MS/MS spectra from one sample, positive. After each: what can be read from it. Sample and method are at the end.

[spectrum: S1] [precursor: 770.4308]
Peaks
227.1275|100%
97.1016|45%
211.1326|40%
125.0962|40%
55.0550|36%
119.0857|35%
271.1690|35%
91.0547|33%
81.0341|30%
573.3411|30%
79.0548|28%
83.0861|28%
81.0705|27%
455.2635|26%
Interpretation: C39H64NO14+; most likely C39H60O14 as [M+NH4]+. No structure assigned. Collision energy 27.5.
Peaks:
  m/z 573.3411 C33H49O8+ (loss of C6H15NO6)
  m/z 455.2635 C24H39O8+
  m/z 271.1690 C18H23O2+
  m/z 227.1275 C12H19O4+
  m/z 211.1326 C12H19O3+
  m/z 125.0962 C8H13O+
  m/z 119.0857 C9H11+
  m/z 97.1016 C7H13+
  m/z 91.0547 C7H7+
  m/z 83.0861 C6H11+
  m/z 81.0705 C6H9+
  m/z 81.0341 C5H5O+
  m/z 79.0548 C6H7+
  m/z 55.0550 C4H7+

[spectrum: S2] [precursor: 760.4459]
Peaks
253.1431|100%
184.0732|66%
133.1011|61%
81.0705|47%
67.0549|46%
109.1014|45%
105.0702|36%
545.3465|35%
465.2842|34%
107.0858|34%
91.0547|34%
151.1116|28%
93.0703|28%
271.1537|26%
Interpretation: Low-mass fragments fit 151.1116 C10H15O+, 133.1011 C10H13+, 109.1014 C8H13+, 107.0858 C8H11+, 105.0702 C8H9+, 93.0703 C7H9+, 91.0547 C7H7+, 81.0705 C6H9+. Possible markers: 91.0547 (benzyl or tropylium). Formula: undetermined. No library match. Collision energy 27.5.

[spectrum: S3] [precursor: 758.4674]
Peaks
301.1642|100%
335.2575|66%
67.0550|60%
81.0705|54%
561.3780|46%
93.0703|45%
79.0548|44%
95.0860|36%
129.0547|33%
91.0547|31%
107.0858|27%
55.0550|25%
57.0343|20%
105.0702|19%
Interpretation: C39H68NO13+; most likely C39H64O13 as [M+NH4]+. No structure assigned. Collision energy 27.5.
Peaks:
  m/z 561.3780 C33H53O7+ (loss of C6H15NO6)
  m/z 335.2575 C21H35O3+
  m/z 301.1642 C15H25O6+
  m/z 129.0547 C6H9O3+
  m/z 107.0858 C8H11+
  m/z 105.0702 C8H9+
  m/z 95.0860 C7H11+
  m/z 93.0703 C7H9+
  m/z 91.0547 C7H7+
  m/z 81.0705 C6H9+
  m/z 79.0548 C6H7+
  m/z 67.0550 C5H7+
  m/z 57.0343 C3H5O+
  m/z 55.0550 C4H7+

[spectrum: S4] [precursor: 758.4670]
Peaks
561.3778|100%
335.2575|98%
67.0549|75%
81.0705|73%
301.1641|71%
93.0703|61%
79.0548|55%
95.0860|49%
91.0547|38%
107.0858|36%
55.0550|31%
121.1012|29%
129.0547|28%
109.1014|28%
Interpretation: C39H68NO13+; most likely C39H64O13 as [M+NH4]+. No structure assigned. Collision energy 27.5.
Peaks:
  m/z 561.3778 C33H53O7+ (loss of C6H15NO6)
  m/z 335.2575 C21H35O3+
  m/z 301.1641 C15H25O6+
  m/z 129.0547 C6H9O3+
  m/z 121.1012 C9H13+
  m/z 109.1014 C8H13+
  m/z 107.0858 C8H11+
  m/z 95.0860 C7H11+
  m/z 93.0703 C7H9+
  m/z 91.0547 C7H7+
  m/z 81.0705 C6H9+
  m/z 79.0548 C6H7+
  m/z 67.0549 C5H7+
  m/z 55.0550 C4H7+

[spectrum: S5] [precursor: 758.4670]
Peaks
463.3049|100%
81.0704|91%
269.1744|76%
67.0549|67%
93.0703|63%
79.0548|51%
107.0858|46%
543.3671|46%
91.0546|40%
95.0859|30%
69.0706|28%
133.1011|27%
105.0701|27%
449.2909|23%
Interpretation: Ion formula probably C39H68NO13+. Collision energy 27.5.
Peaks:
  m/z 463.3049 C27H43O6+
  m/z 449.2909 C26H41O6+
  m/z 269.1744 C15H25O4+
  m/z 133.1011 C10H13+
  m/z 107.0858 C8H11+
  m/z 105.0701 C8H9+
  m/z 95.0859 C7H11+
  m/z 93.0703 C7H9+
  m/z 91.0546 C7H7+
  m/z 81.0704 C6H9+
  m/z 79.0548 C6H7+
  m/z 69.0706 C5H9+
  m/z 67.0549 C5H7+

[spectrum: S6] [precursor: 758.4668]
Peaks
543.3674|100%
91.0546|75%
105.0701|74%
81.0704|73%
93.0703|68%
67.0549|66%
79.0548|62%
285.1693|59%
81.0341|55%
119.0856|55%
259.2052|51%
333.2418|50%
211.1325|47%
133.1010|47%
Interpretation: Ranked ion formulas (unconfirmed): C39H68NO13+, score 0.62. Under C39H68NO13+: assigned ions: 333.2418 C21H33O3+, 285.1693 C15H25O5+, 259.2052 C18H27O+, 211.1325 C12H19O3+, 133.1010 C10H13+, 119.0856 C9H11+, 105.0701 C8H9+, 93.0703 C7H9+, 91.0546 C7H7+, 81.0704 C6H9+, 81.0341 C5H5O+, 79.0548 C6H7+, 67.0549 C5H7+. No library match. Collision energy 27.5.

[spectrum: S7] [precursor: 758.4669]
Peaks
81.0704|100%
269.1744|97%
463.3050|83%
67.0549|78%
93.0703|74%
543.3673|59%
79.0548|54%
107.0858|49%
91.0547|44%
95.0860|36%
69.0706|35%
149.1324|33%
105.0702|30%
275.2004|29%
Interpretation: Ion formula probably C39H68NO13+. Collision energy 27.5.
Peaks:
  m/z 463.3050 C27H43O6+
  m/z 275.2004 C18H27O2+
  m/z 269.1744 C15H25O4+
  m/z 149.1324 C11H17+
  m/z 107.0858 C8H11+
  m/z 105.0702 C8H9+
  m/z 95.0860 C7H11+
  m/z 93.0703 C7H9+
  m/z 91.0547 C7H7+
  m/z 81.0704 C6H9+
  m/z 79.0548 C6H7+
  m/z 69.0706 C5H9+
  m/z 67.0549 C5H7+

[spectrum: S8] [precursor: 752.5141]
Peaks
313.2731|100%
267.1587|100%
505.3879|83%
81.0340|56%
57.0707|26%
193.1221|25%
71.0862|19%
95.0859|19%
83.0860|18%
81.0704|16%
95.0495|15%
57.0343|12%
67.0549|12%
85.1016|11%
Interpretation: Low-mass fragments fit 95.0859 C7H11+, 95.0495 C6H7O+, 85.1016 C6H13+, 83.0860 C6H11+, 81.0704 C6H9+, 81.0340 C5H5O+. Formula: undetermined. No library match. Collision energy 27.5.

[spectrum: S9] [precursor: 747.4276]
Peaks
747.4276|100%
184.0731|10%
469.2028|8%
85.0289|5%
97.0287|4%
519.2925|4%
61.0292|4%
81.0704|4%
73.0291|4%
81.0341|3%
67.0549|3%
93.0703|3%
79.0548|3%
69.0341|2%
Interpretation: Low-mass fragments fit 97.0287 C5H5O2+, 93.0703 C7H9+, 85.0289 C4H5O2+, 81.0704 C6H9+, 81.0341 C5H5O+, 79.0548 C6H7+, 69.0341 C4H5O+. Formula: undetermined. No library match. Collision energy 27.5.

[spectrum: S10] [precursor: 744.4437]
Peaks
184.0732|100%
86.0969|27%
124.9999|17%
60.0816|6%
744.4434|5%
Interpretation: Low-mass fragments fit 86.0969 C5H12N+. Ranked ion formulas (unconfirmed): C38H67NO11P+, score 0.38. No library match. Collision energy 27.5.

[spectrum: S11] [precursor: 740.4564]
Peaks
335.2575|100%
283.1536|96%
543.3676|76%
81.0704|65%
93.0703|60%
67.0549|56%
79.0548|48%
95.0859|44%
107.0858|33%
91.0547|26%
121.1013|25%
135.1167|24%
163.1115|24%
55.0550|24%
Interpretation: Ion formula probably C39H66NO12+. Collision energy 27.5.
Peaks:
  m/z 543.3676 C33H51O6+ (loss of C6H15NO6)
  m/z 335.2575 C21H35O3+
  m/z 283.1536 C15H23O5+
  m/z 163.1115 C11H15O+
  m/z 135.1167 C10H15+
  m/z 121.1013 C9H13+
  m/z 107.0858 C8H11+
  m/z 95.0859 C7H11+
  m/z 93.0703 C7H9+
  m/z 91.0547 C7H7+
  m/z 81.0704 C6H9+
  m/z 79.0548 C6H7+
  m/z 67.0549 C5H7+
  m/z 55.0550 C4H7+

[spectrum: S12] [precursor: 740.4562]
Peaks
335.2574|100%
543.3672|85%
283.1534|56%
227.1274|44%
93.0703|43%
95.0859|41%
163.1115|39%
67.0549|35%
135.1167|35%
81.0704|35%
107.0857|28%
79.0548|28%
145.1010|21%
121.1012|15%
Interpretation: Ion formula probably C39H66NO12+. Collision energy 27.5.
Peaks:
  m/z 543.3672 C33H51O6+ (loss of C6H15NO6)
  m/z 335.2574 C21H35O3+
  m/z 283.1534 C15H23O5+
  m/z 227.1274 C12H19O4+
  m/z 163.1115 C11H15O+
  m/z 145.1010 C11H13+
  m/z 135.1167 C10H15+
  m/z 121.1012 C9H13+
  m/z 107.0857 C8H11+
  m/z 95.0859 C7H11+
  m/z 93.0703 C7H9+
  m/z 81.0704 C6H9+
  m/z 79.0548 C6H7+
  m/z 67.0549 C5H7+

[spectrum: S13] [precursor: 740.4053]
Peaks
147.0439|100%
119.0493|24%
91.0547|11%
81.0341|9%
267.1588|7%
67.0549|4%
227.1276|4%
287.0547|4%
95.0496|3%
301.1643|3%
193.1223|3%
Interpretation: Low-mass fragments fit 91.0547 C7H7+, 81.0341 C5H5O+. Ranked ion formulas (unconfirmed): C47H54N3O5+, score 0.09. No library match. Collision energy 27.5.

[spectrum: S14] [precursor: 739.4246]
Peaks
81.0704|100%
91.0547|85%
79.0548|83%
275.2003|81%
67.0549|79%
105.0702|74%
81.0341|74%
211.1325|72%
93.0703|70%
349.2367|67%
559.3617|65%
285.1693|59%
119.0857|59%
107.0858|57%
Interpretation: Ion formula probably C39H63O13+. Collision energy 27.5.
Peaks:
  m/z 559.3617 C33H51O7+ (loss of C6H12O6)
  m/z 349.2367 C21H33O4+
  m/z 285.1693 C15H25O5+
  m/z 275.2003 C18H27O2+
  m/z 211.1325 C12H19O3+
  m/z 119.0857 C9H11+
  m/z 107.0858 C8H11+
  m/z 105.0702 C8H9+
  m/z 93.0703 C7H9+
  m/z 91.0547 C7H7+
  m/z 81.0704 C6H9+
  m/z 81.0341 C5H5O+
  m/z 79.0548 C6H7+
  m/z 67.0549 C5H7+

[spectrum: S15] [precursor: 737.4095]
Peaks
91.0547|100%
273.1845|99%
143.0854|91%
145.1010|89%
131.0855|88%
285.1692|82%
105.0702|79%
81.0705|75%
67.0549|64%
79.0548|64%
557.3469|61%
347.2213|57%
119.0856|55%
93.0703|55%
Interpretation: Ion formula probably C39H61O13+. This spectrum alone may not be enough to confirm it. Collision energy 27.5.
Peaks:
  m/z 557.3469 C33H49O7+ (loss of C6H12O6)
  m/z 347.2213 C21H31O4+
  m/z 285.1692 C15H25O5+
  m/z 273.1845 C18H25O2+
  m/z 145.1010 C11H13+
  m/z 143.0854 C11H11+
  m/z 131.0855 C10H11+
  m/z 119.0856 C9H11+
  m/z 105.0702 C8H9+
  m/z 93.0703 C7H9+
  m/z 91.0547 C7H7+
  m/z 81.0705 C6H9+
  m/z 79.0548 C6H7+
  m/z 67.0549 C5H7+

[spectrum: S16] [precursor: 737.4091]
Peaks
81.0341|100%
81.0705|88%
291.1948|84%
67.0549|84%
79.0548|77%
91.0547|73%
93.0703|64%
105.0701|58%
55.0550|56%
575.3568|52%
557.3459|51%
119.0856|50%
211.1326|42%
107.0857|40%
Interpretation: Ion formula probably C39H61O13+. Collision energy 27.5.
Peaks:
  m/z 575.3568 C33H51O8+ (loss of C6H10O5)
  m/z 557.3459 C33H49O7+ (loss of C6H12O6)
  m/z 291.1948 C18H27O3+
  m/z 211.1326 C12H19O3+
  m/z 119.0856 C9H11+
  m/z 107.0857 C8H11+
  m/z 105.0701 C8H9+
  m/z 93.0703 C7H9+
  m/z 91.0547 C7H7+
  m/z 81.0705 C6H9+
  m/z 81.0341 C5H5O+
  m/z 79.0548 C6H7+
  m/z 67.0549 C5H7+
  m/z 55.0550 C4H7+

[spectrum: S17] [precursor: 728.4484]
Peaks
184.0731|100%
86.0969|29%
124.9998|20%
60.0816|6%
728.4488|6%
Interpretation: A weak lead: PS 32:4, C38H66NO10P, [M+H]+. Collision energy 27.5.
Peaks:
  m/z 728.4488 C38H67NO10P+ precursor
  m/z 184.0731 C5H15NO4P+
  m/z 124.9998 C2H6O4P+
  m/z 86.0969 C5H12N+
  m/z 60.0816 C3H10N+

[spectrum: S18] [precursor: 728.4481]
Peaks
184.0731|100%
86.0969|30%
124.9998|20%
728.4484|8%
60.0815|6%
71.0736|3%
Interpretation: A weak lead: PS 32:4, C38H66NO10P, [M+H]+. Collision energy 27.5.
Peaks:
  m/z 728.4484 C38H67NO10P+ precursor
  m/z 184.0731 C5H15NO4P+
  m/z 124.9998 C2H6O4P+
  m/z 86.0969 C5H12N+
  m/z 60.0815 C3H10N+

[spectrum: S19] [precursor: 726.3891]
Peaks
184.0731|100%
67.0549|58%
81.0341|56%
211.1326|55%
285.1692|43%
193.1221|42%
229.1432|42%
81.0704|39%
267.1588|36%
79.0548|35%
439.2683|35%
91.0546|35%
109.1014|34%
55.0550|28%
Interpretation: Low-mass fragments fit 109.1014 C8H13+, 91.0546 C7H7+, 81.0704 C6H9+, 81.0341 C5H5O+, 79.0548 C6H7+. Possible markers: 91.0546 (benzyl or tropylium). Formula: undetermined. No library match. Collision energy 27.5.

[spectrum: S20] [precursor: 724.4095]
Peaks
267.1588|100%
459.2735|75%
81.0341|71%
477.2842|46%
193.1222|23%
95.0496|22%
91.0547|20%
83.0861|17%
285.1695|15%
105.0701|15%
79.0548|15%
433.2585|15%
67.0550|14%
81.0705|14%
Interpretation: Low-mass fragments fit 105.0701 C8H9+, 95.0496 C6H7O+, 91.0547 C7H7+, 83.0861 C6H11+, 81.0705 C6H9+, 81.0341 C5H5O+, 79.0548 C6H7+. Possible markers: 91.0547 (benzyl or tropylium). Formula: undetermined. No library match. Collision energy 27.5.

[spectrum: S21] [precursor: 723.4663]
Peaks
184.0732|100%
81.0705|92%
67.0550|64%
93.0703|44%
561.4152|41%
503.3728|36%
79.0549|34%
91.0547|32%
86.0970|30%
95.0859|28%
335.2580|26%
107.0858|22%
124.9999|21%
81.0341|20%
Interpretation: Precursor loses C6H10O5 to 561.4152. Low-mass fragments fit 107.0858 C8H11+, 95.0859 C7H11+, 93.0703 C7H9+, 91.0547 C7H7+, 86.0970 C5H12N+, 81.0705 C6H9+, 81.0341 C5H5O+, 79.0549 C6H7+. Possible markers: 91.0547 (benzyl or tropylium). Formula: undetermined. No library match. Collision energy 27.5.

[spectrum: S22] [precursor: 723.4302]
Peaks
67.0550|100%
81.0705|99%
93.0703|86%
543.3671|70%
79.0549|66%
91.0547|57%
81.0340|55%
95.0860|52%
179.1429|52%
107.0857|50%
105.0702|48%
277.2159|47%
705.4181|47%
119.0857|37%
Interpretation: Precursor loses C6H12O6 to 543.3671. Low-mass fragments fit 119.0857 C9H11+, 107.0857 C8H11+, 105.0702 C8H9+, 95.0860 C7H11+, 93.0703 C7H9+, 91.0547 C7H7+, 81.0705 C6H9+, 81.0340 C5H5O+, 79.0549 C6H7+. Possible markers: 91.0547 (benzyl or tropylium). Formula: undetermined. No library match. Collision energy 27.5.

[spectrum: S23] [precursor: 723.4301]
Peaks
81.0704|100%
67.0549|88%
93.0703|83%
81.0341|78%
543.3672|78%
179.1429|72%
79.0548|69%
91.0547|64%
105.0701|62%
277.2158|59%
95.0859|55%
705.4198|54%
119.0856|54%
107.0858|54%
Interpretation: Precursor loses H2O to 705.4198, C6H12O6 to 543.3672. Low-mass fragments fit 119.0856 C9H11+, 107.0858 C8H11+, 105.0701 C8H9+, 95.0859 C7H11+, 93.0703 C7H9+, 91.0547 C7H7+, 81.0704 C6H9+, 81.0341 C5H5O+, 79.0548 C6H7+. Possible markers: 91.0547 (benzyl or tropylium). Formula: undetermined. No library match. Collision energy 27.5.

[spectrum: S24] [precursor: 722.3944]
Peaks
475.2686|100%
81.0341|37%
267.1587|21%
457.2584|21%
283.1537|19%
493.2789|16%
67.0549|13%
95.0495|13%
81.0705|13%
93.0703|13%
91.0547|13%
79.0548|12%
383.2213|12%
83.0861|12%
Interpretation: Ion formula probably C34H60NO15+. Collision energy 27.5.
Peaks:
  m/z 383.2213 C24H31O4+
  m/z 283.1537 C15H23O5+
  m/z 267.1587 C15H23O4+
  m/z 95.0495 C6H7O+
  m/z 93.0703 C7H9+
  m/z 91.0547 C7H7+
  m/z 83.0861 C6H11+
  m/z 81.0705 C6H9+
  m/z 81.0341 C5H5O+
  m/z 79.0548 C6H7+
  m/z 67.0549 C5H7+

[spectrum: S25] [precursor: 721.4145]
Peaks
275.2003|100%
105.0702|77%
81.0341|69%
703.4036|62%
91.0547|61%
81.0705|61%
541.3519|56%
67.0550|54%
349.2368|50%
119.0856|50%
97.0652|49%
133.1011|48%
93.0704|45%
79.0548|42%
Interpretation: C39H61O12+; most likely C39H60O12 as [M+H]+. No structure assigned. Collision energy 27.5.
Peaks:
  m/z 703.4036 C39H59O11+ (loss of H2O)
  m/z 541.3519 C33H49O6+ (loss of C6H12O6)
  m/z 349.2368 C21H33O4+
  m/z 275.2003 C18H27O2+
  m/z 133.1011 C10H13+
  m/z 119.0856 C9H11+
  m/z 105.0702 C8H9+
  m/z 97.0652 C6H9O+
  m/z 93.0704 C7H9+
  m/z 91.0547 C7H7+
  m/z 81.0705 C6H9+
  m/z 81.0341 C5H5O+
  m/z 79.0548 C6H7+
  m/z 67.0550 C5H7+

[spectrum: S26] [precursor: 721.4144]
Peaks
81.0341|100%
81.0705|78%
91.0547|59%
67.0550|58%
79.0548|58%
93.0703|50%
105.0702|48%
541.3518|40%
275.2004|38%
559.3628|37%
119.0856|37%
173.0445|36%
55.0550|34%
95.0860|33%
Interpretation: C39H61O12+; most likely C39H60O12 as [M+H]+. No structure assigned. Collision energy 27.5.
Peaks:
  m/z 559.3628 C33H51O7+ (loss of C6H10O5)
  m/z 541.3518 C33H49O6+ (loss of C6H12O6)
  m/z 275.2004 C18H27O2+
  m/z 173.0445 C7H9O5+
  m/z 119.0856 C9H11+
  m/z 105.0702 C8H9+
  m/z 95.0860 C7H11+
  m/z 93.0703 C7H9+
  m/z 91.0547 C7H7+
  m/z 81.0705 C6H9+
  m/z 81.0341 C5H5O+
  m/z 79.0548 C6H7+
  m/z 67.0550 C5H7+
  m/z 55.0550 C4H7+

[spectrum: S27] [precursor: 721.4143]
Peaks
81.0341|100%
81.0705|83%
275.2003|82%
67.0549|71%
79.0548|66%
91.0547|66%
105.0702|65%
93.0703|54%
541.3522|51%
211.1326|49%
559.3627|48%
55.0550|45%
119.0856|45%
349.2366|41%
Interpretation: C39H61O12+; most likely C39H60O12 as [M+H]+. No structure assigned. Collision energy 27.5.
Peaks:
  m/z 559.3627 C33H51O7+ (loss of C6H10O5)
  m/z 541.3522 C33H49O6+ (loss of C6H12O6)
  m/z 349.2366 C21H33O4+
  m/z 275.2003 C18H27O2+
  m/z 211.1326 C12H19O3+
  m/z 119.0856 C9H11+
  m/z 105.0702 C8H9+
  m/z 93.0703 C7H9+
  m/z 91.0547 C7H7+
  m/z 81.0705 C6H9+
  m/z 81.0341 C5H5O+
  m/z 79.0548 C6H7+
  m/z 67.0549 C5H7+
  m/z 55.0550 C4H7+

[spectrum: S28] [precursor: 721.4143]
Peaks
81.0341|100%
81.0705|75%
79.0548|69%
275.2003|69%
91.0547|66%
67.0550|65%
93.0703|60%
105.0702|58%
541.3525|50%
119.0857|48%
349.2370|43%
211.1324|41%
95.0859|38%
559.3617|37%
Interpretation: C39H61O12+; most likely C39H60O12 as [M+H]+. No structure assigned. Collision energy 27.5.
Peaks:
  m/z 559.3617 C33H51O7+ (loss of C6H10O5)
  m/z 541.3525 C33H49O6+ (loss of C6H12O6)
  m/z 349.2370 C21H33O4+
  m/z 275.2003 C18H27O2+
  m/z 211.1324 C12H19O3+
  m/z 119.0857 C9H11+
  m/z 105.0702 C8H9+
  m/z 95.0859 C7H11+
  m/z 93.0703 C7H9+
  m/z 91.0547 C7H7+
  m/z 81.0705 C6H9+
  m/z 81.0341 C5H5O+
  m/z 79.0548 C6H7+
  m/z 67.0550 C5H7+

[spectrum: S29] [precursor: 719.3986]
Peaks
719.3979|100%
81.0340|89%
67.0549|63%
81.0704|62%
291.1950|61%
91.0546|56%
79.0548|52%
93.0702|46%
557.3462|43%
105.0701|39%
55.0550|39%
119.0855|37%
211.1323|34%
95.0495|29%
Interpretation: Precursor loses C6H10O5 to 557.3462. Low-mass fragments fit 119.0855 C9H11+, 105.0701 C8H9+, 95.0495 C6H7O+, 93.0702 C7H9+, 91.0546 C7H7+, 81.0704 C6H9+, 81.0340 C5H5O+, 79.0548 C6H7+. Possible markers: 91.0546 (benzyl or tropylium). Formula: undetermined. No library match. Collision energy 27.5.

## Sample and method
Species named by the depositors: Quercus aliena var. acutiserrata
Acquired on: Q Exactive
Study: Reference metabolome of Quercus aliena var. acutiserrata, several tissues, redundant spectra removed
